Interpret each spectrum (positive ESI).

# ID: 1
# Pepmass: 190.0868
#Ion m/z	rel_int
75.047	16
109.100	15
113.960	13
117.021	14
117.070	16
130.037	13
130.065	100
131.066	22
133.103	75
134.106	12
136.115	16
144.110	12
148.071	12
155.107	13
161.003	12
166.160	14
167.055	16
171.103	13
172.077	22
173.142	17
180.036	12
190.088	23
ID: Likely formula C11H11NO2 ([M+H]+, ion C11H12NO2+). Much of the strong signal is not assigned to this ion. Retention 195 s.

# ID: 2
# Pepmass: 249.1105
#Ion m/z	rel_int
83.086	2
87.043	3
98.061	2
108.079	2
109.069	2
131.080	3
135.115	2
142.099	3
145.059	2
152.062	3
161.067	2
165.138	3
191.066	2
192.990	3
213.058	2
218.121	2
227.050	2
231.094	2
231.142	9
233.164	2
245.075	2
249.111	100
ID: Tentative composition C12H18NaO4+. A better scan would help confirm this. Retention 196 s.

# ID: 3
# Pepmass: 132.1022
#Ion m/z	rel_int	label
86.077	3
86.097	100	C5H12N+ (loss of CH2O2)
87.099	11
88.025	3
90.905	2
113.960	3
117.072	2
118.026	3
118.050	3
132.102	35	precursor
ID: Tentatively Leucine, CC(C)CC(N)C(=O)O or a related isomer (C6H13NO2, [M+H]+). Likely class: Carboxylic acids and derivatives. A better scan would help confirm this. (p = 0.57). Retention 196 s.
Structure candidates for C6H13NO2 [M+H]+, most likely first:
Leucine, CC(C)CC(N)C(=O)O, p=57%
Isoleucine, CCC(C)C(N)C(=O)O, p=6%
not listed, p=37%

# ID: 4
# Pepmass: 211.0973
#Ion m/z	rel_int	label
77.039	5	C6H5+
105.034	48	C7H5O+
106.037	4
108.087	2
109.101	2
122.102	2
123.101	5
133.103	2
138.129	5
139.133	3
149.060	100	C9H9O2+ (loss of C2H6O2)
150.064	10
175.102	3
193.180	6
ID: Likely formula C11H14O4 ([M+H]+, ion C11H15O4+). A better scan would help confirm this. (p = 0.84). Retention 197 s.
Structure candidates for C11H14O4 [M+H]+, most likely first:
2-(2-Hydroxyethoxy)ethyl benzoate, O=C(OCCOCCO)c1ccccc1, p=31%
2-(methoxymethoxy)ethyl benzoate, COCOCCOC(=O)c1ccccc1, p=14%
not listed, p=55%

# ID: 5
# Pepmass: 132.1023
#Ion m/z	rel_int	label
81.071	3
86.070	3
86.096	100	C5H12N+ (loss of CH2O2)
87.100	10
105.069	7
109.018	5
132.102	47	precursor
ID: Tentatively Leucine, CC(C)CC(N)C(=O)O or a related isomer (C6H13NO2, [M+H]+). Likely class: Carboxylic acids and derivatives. A better scan would help confirm this. (p = 0.57). Retention 198 s.
Structure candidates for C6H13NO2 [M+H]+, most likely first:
Leucine, CC(C)CC(N)C(=O)O, p=57%
Isoleucine, CCC(C)C(N)C(=O)O, p=6%
not listed, p=37%

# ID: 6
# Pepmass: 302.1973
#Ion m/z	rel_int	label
79.054	8	C6H7+
81.068	11
86.024	26	C3H4NO2+
93.070	8	C7H9+
95.084	15
96.082	15	C6H10N+
112.111	10	C7H14N+
132.030	100	C4H6NO4+
132.104	14
160.018	10
179.100	12
180.080	8
180.102	40
188.091	88	C8H14NO4+
190.014	23
242.144	8
245.115	11
256.191	47	C14H26NO3+ (loss of CH2O2)
257.197	8
283.036	8
286.202	8
302.195	31	precursor
ID: Likely formula C15H27NO5 ([M+H]+, ion C15H28NO5+). (p = 0.72). Retention 198 s.

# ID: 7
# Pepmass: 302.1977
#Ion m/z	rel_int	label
77.041	7
82.076	8
86.097	8	C5H12N+
91.056	8
112.112	14	C7H14N+
124.076	9	C7H10NO+
132.030	100	C4H6NO4+
142.083	8
158.096	9	C11H12N+
163.144	8
164.076	11
175.100	8
181.086	8
186.115	8
188.091	62
190.017	24
200.121	9
211.086	8
231.052	9
256.192	49	C14H26NO3+ (loss of CH2O2)
257.199	10
263.160	7
ID: Tentative composition C15H28NO5+. (p = 0.84). Retention 199 s.

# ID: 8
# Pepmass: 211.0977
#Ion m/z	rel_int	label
77.038	10	C6H5+
83.048	3
86.095	4
95.047	5
95.082	3
104.990	2
105.033	77	C7H5O+
106.037	5
107.088	3
121.063	3
129.053	2
133.098	3
134.084	3
135.119	3
148.123	4
149.060	100	C9H9O2+ (loss of C2H6O2)
150.031	3
150.062	14
166.161	2
179.082	2
193.129	3
203.081	3
ID: Likely formula C11H14O4 ([M+H]+, ion C11H15O4+). A better scan would help confirm this. (p = 0.88). Retention 201 s.
Structure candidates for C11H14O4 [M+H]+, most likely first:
2-(2-Hydroxyethoxy)ethyl benzoate, O=C(OCCOCCO)c1ccccc1, p=31%
2-(methoxymethoxy)ethyl benzoate, COCOCCOC(=O)c1ccccc1, p=6%
not listed, p=63%

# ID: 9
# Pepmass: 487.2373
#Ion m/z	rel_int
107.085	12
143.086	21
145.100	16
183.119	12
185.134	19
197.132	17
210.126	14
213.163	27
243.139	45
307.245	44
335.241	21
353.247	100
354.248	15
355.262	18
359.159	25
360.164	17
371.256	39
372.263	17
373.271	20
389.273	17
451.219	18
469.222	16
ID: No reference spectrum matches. No confident formula. Low-mass fragments fit 143.086 C11H11+. Retention 201 s.

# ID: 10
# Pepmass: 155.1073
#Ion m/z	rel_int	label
79.055	7	C6H7+ (loss of C3H8O2)
81.070	6	C6H9+ (loss of C3H6O2)
83.049	15	C5H7O+ (loss of C4H8O)
85.027	14
91.054	13	C7H7+ (loss of C2H8O2)
93.068	27
95.048	14
95.086	100	C7H11+ (loss of C2H4O2)
96.091	6
99.046	6
99.080	17	C6H11O+ (loss of C3H4O)
100.085	5
101.061	10
105.035	5
109.101	58	C8H13+ (loss of CH2O2)
113.059	13	C6H9O2+ (loss of C3H6)
119.086	25	C9H11+ (loss of 2 H2O)
127.112	20	C8H15O+ (loss of CO)
137.096	43	C9H13O+ (loss of H2O)
138.099	6
142.058	8
155.109	94	precursor
ID: Likely formula C9H14O2 ([M+H]+, ion C9H15O2+). Likely class: Lactones. A better scan would help confirm this. (p = 0.92). Retention 201 s.
Structure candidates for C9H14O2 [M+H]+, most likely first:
Octahydrocoumarin, trans-(-)-, O=C1CCC2CCCCC2O1, p=30%
5-pent-1-enyloxolan-2-one, CCCC=CC1CCC(=O)O1, p=16%
5-(3-methylbut-1-enyl)oxolan-2-one, CC(C)C=CC1CCC(=O)O1, p=4%
5-(2,2-dimethylcyclopropyl)oxolan-2-one, CC1(C)CC1C1CCC(=O)O1, p=3%
not listed, p=47%

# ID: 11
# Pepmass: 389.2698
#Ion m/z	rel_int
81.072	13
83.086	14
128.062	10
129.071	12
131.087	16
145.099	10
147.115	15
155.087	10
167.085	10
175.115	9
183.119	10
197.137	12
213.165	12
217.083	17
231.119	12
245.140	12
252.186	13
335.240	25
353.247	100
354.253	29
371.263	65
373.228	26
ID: Ion formula C24H37O4+; adduct and structure open. Retention 201 s.

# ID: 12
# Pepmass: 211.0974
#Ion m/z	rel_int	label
77.035	6
79.055	3
93.070	4
95.084	5
105.034	74	C7H5O+
109.103	7
114.087	3
119.086	4	C9H11+ (loss of C2H4O4)
129.984	3
147.116	3
149.061	100	C9H9O2+ (loss of C2H6O2)
149.143	4
150.069	13	C9H10O2+•
157.104	3
159.116	3
166.126	13
183.151	4
192.079	3
200.107	3
201.081	3
201.101	7
203.096	6
ID: Likely formula C11H14O4 ([M+H]+, ion C11H15O4+). A better scan would help confirm this. (p = 0.88). Retention 202 s.
Structure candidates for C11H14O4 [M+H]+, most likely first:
2-(2-Hydroxyethoxy)ethyl benzoate, O=C(OCCOCCO)c1ccccc1, p=31%
2-(methoxymethoxy)ethyl benzoate, COCOCCOC(=O)c1ccccc1, p=6%
not listed, p=63%

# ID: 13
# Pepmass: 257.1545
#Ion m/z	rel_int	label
79.054	11	C6H7+
81.070	35	C6H9+
85.028	100	C4H5O2+
86.989	9
88.040	29
91.053	8
93.070	11	C7H9+
95.085	32	C7H11+
105.070	13	C8H9+
107.051	11
109.101	19	C8H13+
121.067	11
133.067	9
133.103	11
135.080	17	C9H11O+
144.103	15
162.111	69
163.077	11	C10H11O2+ (loss of C7H10)
163.116	16
169.115	12
189.171	10
257.156	12	precursor
ID: Tentative composition C17H21O2+. A better scan would help confirm this. (p = 0.90). Retention 202 s.

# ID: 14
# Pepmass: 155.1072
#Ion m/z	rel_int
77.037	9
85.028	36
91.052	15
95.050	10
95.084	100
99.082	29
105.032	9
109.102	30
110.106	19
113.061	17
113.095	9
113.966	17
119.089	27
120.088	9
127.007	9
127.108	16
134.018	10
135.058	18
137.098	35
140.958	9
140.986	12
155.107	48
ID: Ion formula C9H15O2+; adduct and structure open. Retention 202 s.

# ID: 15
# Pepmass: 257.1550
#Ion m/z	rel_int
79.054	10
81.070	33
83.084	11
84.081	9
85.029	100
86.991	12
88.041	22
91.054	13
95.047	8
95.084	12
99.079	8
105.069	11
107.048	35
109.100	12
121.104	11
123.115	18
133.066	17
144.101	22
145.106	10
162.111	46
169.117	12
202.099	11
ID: Tentative composition C17H21O2+. A better scan would help confirm this. Retention 203 s.

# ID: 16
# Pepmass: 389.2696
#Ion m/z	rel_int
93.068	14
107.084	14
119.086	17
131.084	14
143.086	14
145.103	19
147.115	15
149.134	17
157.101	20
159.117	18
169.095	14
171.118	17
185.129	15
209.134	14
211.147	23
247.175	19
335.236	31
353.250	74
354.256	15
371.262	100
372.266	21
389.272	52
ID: Ion formula C24H37O4+; adduct and structure open. A better scan would help confirm this. Retention 203 s.

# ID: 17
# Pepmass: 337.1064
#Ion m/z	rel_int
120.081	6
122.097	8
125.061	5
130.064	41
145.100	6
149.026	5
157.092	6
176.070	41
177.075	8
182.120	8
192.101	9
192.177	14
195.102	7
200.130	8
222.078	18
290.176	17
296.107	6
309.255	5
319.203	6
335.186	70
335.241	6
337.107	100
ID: Tentative composition C18H18NaO5+. Another ion of the same compound would help confirm this. Much of the strong signal is not assigned to this ion. Retention 203 s.

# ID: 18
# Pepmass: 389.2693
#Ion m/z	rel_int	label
95.085	12
105.070	6	C8H9+
107.086	7	C8H11+
119.083	7
129.070	13	C10H9+
131.086	12	C10H11+
133.101	9	C10H13+
145.101	11	C11H13+
159.117	14	C12H15+
213.164	8	C16H21+
229.159	9	C16H21O+
235.176	7
239.181	8	C18H23+
247.169	12	C16H23O2+
261.148	12
335.239	18	C24H31O+ (loss of 3 H2O)
353.250	54
354.252	10
355.264	7
371.260	100	C24H35O3+ (loss of H2O)
372.262	25
389.267	30	precursor
ID: Tentatively 2b-Hydroxycholate, CC(CCC(=O)O)C1CCC2C3C(O)CC4CC(O)C(O)CC4(C)C3CC(O)C12C or a related isomer (C24H40O6, [M+H-2H2O]+). Likely class: Steroids and steroid derivatives. (p = 0.58). Retention 204 s.

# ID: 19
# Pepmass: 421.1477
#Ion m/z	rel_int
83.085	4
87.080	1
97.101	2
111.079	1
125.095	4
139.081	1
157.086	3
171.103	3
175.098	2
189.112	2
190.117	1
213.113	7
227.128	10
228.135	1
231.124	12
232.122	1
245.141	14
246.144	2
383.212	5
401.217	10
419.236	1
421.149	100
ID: Tentative composition C19H26NaO9+. Another ion of the same compound would help confirm this. Retention 206 s.

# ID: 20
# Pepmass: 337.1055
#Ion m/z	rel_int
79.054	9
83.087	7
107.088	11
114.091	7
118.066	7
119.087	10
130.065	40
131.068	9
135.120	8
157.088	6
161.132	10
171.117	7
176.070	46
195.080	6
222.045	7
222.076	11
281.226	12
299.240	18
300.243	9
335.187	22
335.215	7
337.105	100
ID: Ion formula C18H18NaO5+; adduct and structure open. Another ion of the same compound would help confirm this. Much of the strong signal is not assigned to this ion. Retention 206 s.

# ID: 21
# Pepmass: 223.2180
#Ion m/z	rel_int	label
80.048	5
84.081	7	C5H10N+
86.097	46	C5H12N+
87.102	3
99.044	3
105.034	8
106.073	4
109.104	4
120.086	4
122.038	5
128.049	3
129.042	3
136.113	22	C9H14N+ (loss of C5H13N)
138.128	12	C9H16N+ (loss of C5H11N)
139.132	3
148.115	5
150.130	10
165.043	5
205.127	6
206.191	45	C14H24N+ (loss of NH3)
207.191	11
223.218	100	precursor
ID: Likely formula C14H26N2 ([M+H]+, ion C14H27N2+). A better scan would help confirm this. (p = 0.74). Retention 208 s.

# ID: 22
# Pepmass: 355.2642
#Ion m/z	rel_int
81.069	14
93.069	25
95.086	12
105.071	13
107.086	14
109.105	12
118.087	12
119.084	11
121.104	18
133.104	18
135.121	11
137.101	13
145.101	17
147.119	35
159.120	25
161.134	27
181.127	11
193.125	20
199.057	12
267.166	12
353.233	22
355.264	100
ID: Tentative composition C24H35O2+. Much of the strong signal is not assigned to this ion. Retention 209 s.

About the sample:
Organism: Homo sapiens
Instrument: maXis
Preparation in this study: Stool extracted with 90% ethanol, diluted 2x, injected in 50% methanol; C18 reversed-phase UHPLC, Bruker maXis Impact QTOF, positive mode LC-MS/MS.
Cesarean delivery: No
Clinical group: rotavirus vaccine non-responder
Material: stool
Treatment: antibiotic use: <1 month
Extract: 90% ethanol
Title: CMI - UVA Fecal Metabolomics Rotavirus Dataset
